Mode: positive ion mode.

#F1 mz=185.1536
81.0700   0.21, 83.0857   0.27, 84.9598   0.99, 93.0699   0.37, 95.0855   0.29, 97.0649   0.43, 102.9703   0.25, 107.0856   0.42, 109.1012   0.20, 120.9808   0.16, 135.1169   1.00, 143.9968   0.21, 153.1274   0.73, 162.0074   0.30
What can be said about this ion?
C11H21O2+; most likely C11H20O2 as [M+H]+. No structure assigned. Eluted at 526 s.
Peak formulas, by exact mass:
  81.0700 C6H9+ (C5H12O2 lost)
  83.0857 C6H11+ (C5H10O2 lost)
  93.0699 C7H9+ (C4H12O2 lost)
  95.0855 C7H11+ (C4H10O2 lost)
  97.0649 C6H9O+ (C5H12O lost)
  107.0856 C8H11+ (C3H10O2 lost)
  109.1012 C8H13+ (C3H8O2 lost)
  135.1169 C10H15+ (CH6O2 lost)
  153.1274 C10H17O+ (CH4O lost)

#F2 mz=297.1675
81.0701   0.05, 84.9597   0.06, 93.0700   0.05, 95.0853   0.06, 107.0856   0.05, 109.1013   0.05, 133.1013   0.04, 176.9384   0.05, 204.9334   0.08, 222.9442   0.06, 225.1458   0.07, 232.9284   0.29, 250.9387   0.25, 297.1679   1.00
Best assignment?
Composition C14H26NaO5+; not identified further. Another ion of the same compound would help confirm this. Eluted at 527 s.

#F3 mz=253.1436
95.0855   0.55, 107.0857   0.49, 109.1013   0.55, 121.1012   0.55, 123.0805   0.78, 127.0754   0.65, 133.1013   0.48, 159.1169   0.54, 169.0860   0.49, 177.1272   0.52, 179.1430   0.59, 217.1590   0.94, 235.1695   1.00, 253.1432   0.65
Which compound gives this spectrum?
Tentative composition C14H21O4+. Eluted at 534 s.
Peak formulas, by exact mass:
  95.0855 C7H11+ (C7H10O4 lost)
  107.0857 C8H11+ (C6H10O4 lost)
  109.1013 C8H13+ (C6H8O4 lost)
  121.1012 C9H13+ (C5H8O4 lost)
  123.0805 C8H11O+ (C6H10O3 lost)
  127.0754 C7H11O2+ (C7H10O2 lost)
  133.1013 C10H13+ (C4H8O4 lost)
  159.1169 C12H15+ (C2H6O4 lost)
  169.0860 C9H13O3+ (C5H8O lost)
  177.1272 C12H17O+ (C2H4O3 lost)
  179.1430 C12H19O+ (C2H2O3 lost)
  253.1432 precursor

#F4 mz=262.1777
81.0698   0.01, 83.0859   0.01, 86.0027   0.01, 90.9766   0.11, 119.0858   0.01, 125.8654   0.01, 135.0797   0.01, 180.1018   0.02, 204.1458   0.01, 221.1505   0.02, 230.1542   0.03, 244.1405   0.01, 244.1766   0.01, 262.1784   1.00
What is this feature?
Composition C14H25NNaO2+; not identified further. Another ion of the same compound would help confirm this. Eluted at 551 s.

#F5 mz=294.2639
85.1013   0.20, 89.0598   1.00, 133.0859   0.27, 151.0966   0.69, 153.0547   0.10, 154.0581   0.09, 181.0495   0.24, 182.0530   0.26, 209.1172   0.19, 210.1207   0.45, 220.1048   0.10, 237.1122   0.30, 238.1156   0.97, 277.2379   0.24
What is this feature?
[M+NH4]+ of C15H32O4; best candidate, uncertain: 2-[2-(2-nonoxyethoxy)ethoxy]ethanol, CCCCCCCCCOCCOCCOCCO. Class: Organooxygen compounds. Eluted at 604 s.
Peak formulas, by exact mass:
  85.1013 C6H13+
  151.0966 C6H15O4+ (C9H21N lost)
  277.2379 C15H33O4+ (NH3 lost)
Possible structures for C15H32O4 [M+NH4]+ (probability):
  2-[2-(2-nonoxyethoxy)ethoxy]ethanol, CCCCCCCCCOCCOCCOCCO 56%
  2-[2-[2-(7-methyloctoxy)ethoxy]ethoxy]ethanol, CC(C)CCCCCCOCCOCCOCCO 3%
  not listed 41%

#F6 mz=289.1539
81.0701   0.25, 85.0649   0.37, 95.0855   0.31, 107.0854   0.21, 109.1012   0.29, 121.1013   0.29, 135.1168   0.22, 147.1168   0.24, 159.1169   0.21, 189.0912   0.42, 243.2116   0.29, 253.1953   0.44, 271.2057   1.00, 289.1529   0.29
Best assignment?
Tentative composition C12H27NaO4P+. This scan alone may not settle the call. Eluted at 617 s.

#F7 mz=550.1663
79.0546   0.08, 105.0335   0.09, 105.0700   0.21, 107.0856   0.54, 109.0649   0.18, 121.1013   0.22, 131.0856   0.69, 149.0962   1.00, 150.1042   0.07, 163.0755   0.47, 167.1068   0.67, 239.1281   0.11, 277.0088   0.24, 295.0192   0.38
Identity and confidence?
Candidate ion formulas, none certain: C24H28N3O12+ (97% of fragment height). Small ions: 167.1068 C10H15O2+, 149.0962 C10H13O+, 131.0856 C10H11+, 121.1013 C9H13+, 109.0649 C7H9O+, 107.0856 C8H11+, 105.0700 C8H9+, 79.0546 C6H7+. Eluted at 648 s.

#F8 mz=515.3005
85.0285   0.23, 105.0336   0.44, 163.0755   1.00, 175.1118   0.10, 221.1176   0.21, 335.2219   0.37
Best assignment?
Tentative composition C30H43O7+. Eluted at 659 s.
Peak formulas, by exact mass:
  85.0285 C4H5O2+
  105.0336 C7H5O+
  163.0755 C10H11O2+
  175.1118 C12H15O+
  221.1176 C13H17O3+
  335.2219 C20H31O4+ (C10H12O3 lost)

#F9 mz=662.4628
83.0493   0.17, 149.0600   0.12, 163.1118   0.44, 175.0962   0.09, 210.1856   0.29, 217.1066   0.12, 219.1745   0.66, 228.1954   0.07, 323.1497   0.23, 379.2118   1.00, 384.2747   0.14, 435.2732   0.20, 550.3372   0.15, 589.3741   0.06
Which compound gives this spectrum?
Tentative composition C38H64NO8+. Eluted at 668 s.
Peak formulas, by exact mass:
  83.0493 C5H7O+
  149.0600 C9H9O2+
  163.1118 C11H15O+
  175.0962 C8H15O4+
  210.1856 C13H24NO+
  217.1066 C10H17O5+
  219.1745 C15H23O+
  228.1954 C13H26NO2+
  323.1497 C17H23O6+
  379.2118 C21H31O6+
  384.2747 C21H38NO5+
  435.2732 C25H39O6+
  550.3372 C30H48NO8+ (C8H16 lost)
  589.3741 C34H53O8+ (C4H11N lost)

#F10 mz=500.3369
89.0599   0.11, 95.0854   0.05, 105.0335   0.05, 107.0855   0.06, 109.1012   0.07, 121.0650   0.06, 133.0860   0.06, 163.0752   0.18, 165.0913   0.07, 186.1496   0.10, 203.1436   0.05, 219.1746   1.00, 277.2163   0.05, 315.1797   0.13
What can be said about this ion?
Tentative composition C30H46NO5+. Eluted at 669 s.
Peak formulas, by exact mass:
  95.0854 C7H11+
  105.0335 C7H5O+
  107.0855 C8H11+
  109.1012 C8H13+
  121.0650 C8H9O+
  163.0752 C10H11O2+
  165.0913 C10H13O2+
  186.1496 C10H20NO2+
  203.1436 C14H19O+
  219.1746 C15H23O+
  277.2163 C18H29O2+

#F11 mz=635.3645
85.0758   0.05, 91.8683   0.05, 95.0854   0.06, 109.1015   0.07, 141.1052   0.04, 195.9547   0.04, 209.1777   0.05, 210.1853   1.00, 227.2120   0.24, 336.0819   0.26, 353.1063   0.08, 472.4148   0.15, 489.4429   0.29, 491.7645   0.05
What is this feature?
Small ions: 109.1015 C8H13+, 95.0854 C7H11+, 85.0758 C4H9N2+. Eluted at 675 s.

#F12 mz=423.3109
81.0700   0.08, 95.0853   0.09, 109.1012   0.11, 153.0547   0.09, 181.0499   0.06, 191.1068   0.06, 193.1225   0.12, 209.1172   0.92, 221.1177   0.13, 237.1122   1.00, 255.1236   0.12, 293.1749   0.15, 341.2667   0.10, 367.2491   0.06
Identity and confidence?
C25H43O5+; most likely C25H42O5 as [M+H]+. No structure assigned. Eluted at 678 s.
Peak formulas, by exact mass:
  81.0700 C6H9+
  95.0853 C7H11+
  109.1012 C8H13+
  153.0547 C8H9O3+
  181.0499 C9H9O4+
  191.1068 C12H15O2+
  193.1225 C12H17O2+
  209.1172 C12H17O3+
  221.1177 C13H17O3+
  237.1122 C13H17O4+ (C12H26O lost)
  255.1236 C13H19O5+ (C12H24 lost)
  293.1749 C17H25O4+ (C8H18O lost)
  367.2491 C21H35O5+ (C4H8 lost)

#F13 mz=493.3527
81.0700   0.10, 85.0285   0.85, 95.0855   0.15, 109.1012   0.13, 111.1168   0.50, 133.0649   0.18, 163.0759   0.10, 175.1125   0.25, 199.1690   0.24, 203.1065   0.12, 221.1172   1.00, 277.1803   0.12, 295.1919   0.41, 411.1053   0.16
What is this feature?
Tentative composition C29H49O6+. Eluted at 678 s.
Peak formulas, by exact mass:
  81.0700 C6H9+
  85.0285 C4H5O2+
  95.0855 C7H11+
  109.1012 C8H13+
  111.1168 C8H15+
  133.0649 C9H9O+
  163.0759 C10H11O2+
  175.1125 C12H15O+
  199.1690 C12H23O2+
  203.1065 C13H15O2+
  221.1172 C13H17O3+
  277.1803 C17H25O3+

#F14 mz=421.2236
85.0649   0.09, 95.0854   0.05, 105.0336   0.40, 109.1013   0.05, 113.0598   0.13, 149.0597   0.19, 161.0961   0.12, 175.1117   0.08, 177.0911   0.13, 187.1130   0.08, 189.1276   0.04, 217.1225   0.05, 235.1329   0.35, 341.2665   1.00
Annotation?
Tentatively 2-[2-(2-dodecoxyethoxy)ethoxy]ethyl hydrogen sulfate, CCCCCCCCCCCCOCCOCCOCCOS(=O)(=O)O or a related isomer (C18H38O7S, [M+Na]+). Class: Organic sulfuric acids and derivatives. Another ion of the same compound would help confirm this. Eluted at 689 s.
Peak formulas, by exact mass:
  85.0649 C5H9O+
  95.0854 C7H11+
  105.0336 C7H5O+
  109.1013 C8H13+
  113.0598 C6H9O2+
  149.0597 C9H9O2+
  161.0961 C11H13O+
  175.1117 C12H15O+
  177.0911 C11H13O2+
  189.1276 C13H17O+
  217.1225 C14H17O2+
  341.2665 C18H38NaO4+ (SO3 lost)

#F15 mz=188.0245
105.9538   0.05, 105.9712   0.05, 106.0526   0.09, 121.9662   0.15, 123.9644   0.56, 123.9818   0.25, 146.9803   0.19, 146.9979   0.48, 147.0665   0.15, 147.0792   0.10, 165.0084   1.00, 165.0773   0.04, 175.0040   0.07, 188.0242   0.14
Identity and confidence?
Likely iron adduct ion: FeC5H12N2O2+. Eluted at 704 s.

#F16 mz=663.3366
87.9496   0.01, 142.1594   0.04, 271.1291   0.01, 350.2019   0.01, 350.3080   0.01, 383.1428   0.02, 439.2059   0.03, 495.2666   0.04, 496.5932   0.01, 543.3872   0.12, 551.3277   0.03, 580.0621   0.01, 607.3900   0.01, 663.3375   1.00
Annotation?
Tentative composition C31H47N6O10+. This spectrum alone may not be enough to confirm it. Eluted at 714 s.

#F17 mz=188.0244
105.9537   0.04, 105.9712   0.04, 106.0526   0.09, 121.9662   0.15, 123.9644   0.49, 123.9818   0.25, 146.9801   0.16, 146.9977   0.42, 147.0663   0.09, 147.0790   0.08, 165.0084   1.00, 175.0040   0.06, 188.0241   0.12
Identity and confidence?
Likely iron adduct ion: FeC5H12N2O2+. Eluted at 760 s.

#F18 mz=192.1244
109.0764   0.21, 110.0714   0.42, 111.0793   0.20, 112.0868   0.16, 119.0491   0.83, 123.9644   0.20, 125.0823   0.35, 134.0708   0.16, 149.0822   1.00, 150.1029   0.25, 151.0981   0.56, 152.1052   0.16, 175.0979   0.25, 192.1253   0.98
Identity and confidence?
Tentative composition C9H14N5+. Eluted at 773 s.
Peak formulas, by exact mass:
  109.0764 C6H9N2+ (C3H5N3 lost)
  110.0714 C5H8N3+ (C4H6N2 lost)
  112.0868 C5H10N3+ (C4H4N2 lost)
  125.0823 C5H9N4+ (C4H5N lost)
  134.0708 C7H8N3+ (C2H6N2 lost)
  149.0822 C7H9N4+ (C2H5N lost)
  150.1029 C8H12N3+ (CH2N2 lost)
  151.0981 C7H11N4+ (C2H3N lost)
  152.1052 C7H12N4+•
  175.0979 C9H11N4+ (NH3 lost)
  192.1253 precursor

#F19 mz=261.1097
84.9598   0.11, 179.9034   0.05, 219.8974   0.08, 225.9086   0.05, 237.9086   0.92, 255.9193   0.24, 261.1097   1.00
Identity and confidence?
Reads as inorganic or metal-containing ion. Eluted at 806 s.

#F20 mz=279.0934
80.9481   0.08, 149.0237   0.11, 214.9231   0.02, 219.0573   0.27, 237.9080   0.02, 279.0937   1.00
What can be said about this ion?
Composition C18H16OP+; not identified further. This scan alone may not settle the call. Eluted at 806 s.

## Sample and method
Source given for the study: environmental samples
Acquired on: Q Exactive
Study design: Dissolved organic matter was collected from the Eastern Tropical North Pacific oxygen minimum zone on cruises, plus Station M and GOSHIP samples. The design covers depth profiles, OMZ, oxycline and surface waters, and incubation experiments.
Extract: solid phase extraction (PPL), methanol
Material: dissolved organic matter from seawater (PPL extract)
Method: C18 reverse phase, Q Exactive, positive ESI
Study: Lab ETNP 2017 and 2018
MassIVE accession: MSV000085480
